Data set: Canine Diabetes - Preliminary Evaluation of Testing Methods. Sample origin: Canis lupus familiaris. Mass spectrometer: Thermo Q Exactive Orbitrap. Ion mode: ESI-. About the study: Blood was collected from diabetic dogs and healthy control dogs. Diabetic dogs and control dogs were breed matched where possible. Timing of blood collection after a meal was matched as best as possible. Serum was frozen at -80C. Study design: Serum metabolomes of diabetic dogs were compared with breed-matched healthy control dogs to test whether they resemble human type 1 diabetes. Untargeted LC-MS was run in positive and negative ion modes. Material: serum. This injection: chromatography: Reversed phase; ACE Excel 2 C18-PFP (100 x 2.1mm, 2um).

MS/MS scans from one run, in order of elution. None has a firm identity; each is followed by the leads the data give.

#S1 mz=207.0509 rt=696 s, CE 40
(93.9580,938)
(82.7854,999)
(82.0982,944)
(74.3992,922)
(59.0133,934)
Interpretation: Ion formula probably C7H11O7-. Some main peaks are unassigned, so the spectrum may be mixed.

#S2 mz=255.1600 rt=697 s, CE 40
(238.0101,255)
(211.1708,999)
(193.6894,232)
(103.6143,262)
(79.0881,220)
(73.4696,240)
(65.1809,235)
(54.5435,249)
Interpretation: Ion formula C14H23O4-; adduct and structure open. Some main peaks are unassigned, so the spectrum may be mixed.

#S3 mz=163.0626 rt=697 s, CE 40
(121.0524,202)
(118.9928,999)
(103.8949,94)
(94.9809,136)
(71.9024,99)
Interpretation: Ion formula probably C7H7N4O-. This ion alone may not settle the call. The spectrum may be mixed.

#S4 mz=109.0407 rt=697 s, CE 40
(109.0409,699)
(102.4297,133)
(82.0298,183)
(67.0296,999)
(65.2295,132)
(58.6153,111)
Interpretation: C5H5N2O-; most likely C5H6N2O as [M-H]-. No structure assigned.
Peaks:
- m/z 67.0296 C3H3N2-
- m/z 82.0298 C4H4NO-
- m/z 109.0409 C5H5N2O- (precursor)
Structure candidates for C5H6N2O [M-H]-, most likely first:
- N-[(Z)-2-cyanoethenyl]acetamide, CC(=O)NC=CC#N 31%
- N-(1-cyanoethenyl)acetamide, C=C(C#N)NC(C)=O 12%
- 1-Acetylimidazole, CC(=O)n1ccnc1 4%
- none of these 53%

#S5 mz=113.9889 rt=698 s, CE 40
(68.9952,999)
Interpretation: Likely Trifluoroacetic acid, O=C(O)C(F)(F)F (C2HF3O2, [M-H]-). Likely class: Carboxylic acids and derivatives. The selected precursor is its M+1 isotope peak.

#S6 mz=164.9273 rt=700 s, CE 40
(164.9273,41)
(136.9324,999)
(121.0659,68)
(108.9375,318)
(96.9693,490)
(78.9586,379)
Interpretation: Reads as inorganic or metal-containing ion.

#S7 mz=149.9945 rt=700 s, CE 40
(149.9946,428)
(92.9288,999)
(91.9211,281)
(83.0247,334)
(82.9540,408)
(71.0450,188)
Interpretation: Reads as inorganic or metal-containing ion.

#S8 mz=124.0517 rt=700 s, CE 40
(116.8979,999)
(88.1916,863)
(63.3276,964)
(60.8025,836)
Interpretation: Ion formula probably C5H6N3O-. This scan alone may not settle the call. Some main peaks are unassigned, so the spectrum may be mixed.
